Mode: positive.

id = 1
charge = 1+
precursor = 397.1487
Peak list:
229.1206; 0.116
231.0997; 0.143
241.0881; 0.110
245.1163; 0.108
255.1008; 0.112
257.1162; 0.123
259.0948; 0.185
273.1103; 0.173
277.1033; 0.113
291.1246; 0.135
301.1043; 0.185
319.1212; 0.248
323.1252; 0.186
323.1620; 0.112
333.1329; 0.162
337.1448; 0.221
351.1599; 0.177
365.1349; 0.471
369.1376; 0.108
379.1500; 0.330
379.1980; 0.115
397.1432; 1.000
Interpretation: Mass differences fit CH2O2 + H2O to 333.1329. Observed at 263 s.

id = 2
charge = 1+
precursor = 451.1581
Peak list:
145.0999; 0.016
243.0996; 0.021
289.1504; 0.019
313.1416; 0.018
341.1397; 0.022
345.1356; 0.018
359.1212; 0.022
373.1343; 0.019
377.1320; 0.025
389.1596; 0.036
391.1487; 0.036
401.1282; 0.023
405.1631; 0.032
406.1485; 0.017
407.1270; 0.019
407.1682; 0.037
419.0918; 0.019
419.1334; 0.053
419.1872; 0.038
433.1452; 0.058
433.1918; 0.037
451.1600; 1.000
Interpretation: Ion formula C22H27O10+; adduct and structure open. A better scan would help confirm this. Observed at 274 s.

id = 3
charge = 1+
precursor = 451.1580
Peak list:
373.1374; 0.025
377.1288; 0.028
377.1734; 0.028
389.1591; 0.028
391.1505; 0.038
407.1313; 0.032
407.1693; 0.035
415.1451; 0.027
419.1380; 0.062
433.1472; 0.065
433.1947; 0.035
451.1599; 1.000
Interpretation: Ion formula C22H27O10+; adduct and structure open. A better scan would help confirm this. Observed at 272 s.

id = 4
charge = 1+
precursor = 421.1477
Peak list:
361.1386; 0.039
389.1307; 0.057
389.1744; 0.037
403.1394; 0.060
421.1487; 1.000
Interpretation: Ion formula C21H25O9+; adduct and structure open. A better scan would help confirm this. Observed at 266 s.

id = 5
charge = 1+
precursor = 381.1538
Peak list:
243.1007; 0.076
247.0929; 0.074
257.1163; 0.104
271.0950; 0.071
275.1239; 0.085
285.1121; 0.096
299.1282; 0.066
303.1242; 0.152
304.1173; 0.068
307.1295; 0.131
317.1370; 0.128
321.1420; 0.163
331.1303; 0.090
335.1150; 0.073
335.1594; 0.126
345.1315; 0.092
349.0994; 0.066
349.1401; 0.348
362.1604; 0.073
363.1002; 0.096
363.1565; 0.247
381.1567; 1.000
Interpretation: Mass differences fit 2 H2O to 345.1315, CH2O2 + H2O to 317.1370. Observed at 263 s.

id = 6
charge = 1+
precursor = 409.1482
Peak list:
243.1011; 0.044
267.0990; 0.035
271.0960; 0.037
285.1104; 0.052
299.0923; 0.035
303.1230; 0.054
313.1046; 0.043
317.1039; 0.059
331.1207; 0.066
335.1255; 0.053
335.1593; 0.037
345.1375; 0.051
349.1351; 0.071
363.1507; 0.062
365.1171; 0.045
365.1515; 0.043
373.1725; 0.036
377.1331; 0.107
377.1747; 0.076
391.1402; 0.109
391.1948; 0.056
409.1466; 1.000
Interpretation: Best ion formula, uncertain: C20H25O9+. Observed at 273 s.

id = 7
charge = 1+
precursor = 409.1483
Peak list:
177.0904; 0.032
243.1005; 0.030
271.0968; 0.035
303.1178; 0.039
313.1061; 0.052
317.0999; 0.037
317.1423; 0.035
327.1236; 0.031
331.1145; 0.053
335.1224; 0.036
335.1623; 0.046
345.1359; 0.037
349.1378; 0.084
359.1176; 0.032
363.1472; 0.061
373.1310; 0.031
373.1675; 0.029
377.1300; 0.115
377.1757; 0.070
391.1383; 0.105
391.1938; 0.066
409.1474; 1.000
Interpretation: Best ion formula, uncertain: C20H25O9+. Observed at 275 s.

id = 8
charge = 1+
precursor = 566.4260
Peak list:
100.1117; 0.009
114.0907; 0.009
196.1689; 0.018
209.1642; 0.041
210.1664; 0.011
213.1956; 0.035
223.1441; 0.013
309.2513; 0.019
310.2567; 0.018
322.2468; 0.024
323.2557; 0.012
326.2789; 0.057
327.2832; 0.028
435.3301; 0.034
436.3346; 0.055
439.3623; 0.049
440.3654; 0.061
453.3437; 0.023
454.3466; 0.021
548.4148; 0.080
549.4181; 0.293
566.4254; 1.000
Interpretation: Best ion formula, uncertain: C30H56N5O5+. A better scan would help confirm this. Observed at 270 s.

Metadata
Source given for the study: environmental samples
Mass spectrometer: Q Exactive
Setting: Eastern Tropical North Pacific, deep water (>500 m)
Material: deep seawater dissolved organic matter
Dataset: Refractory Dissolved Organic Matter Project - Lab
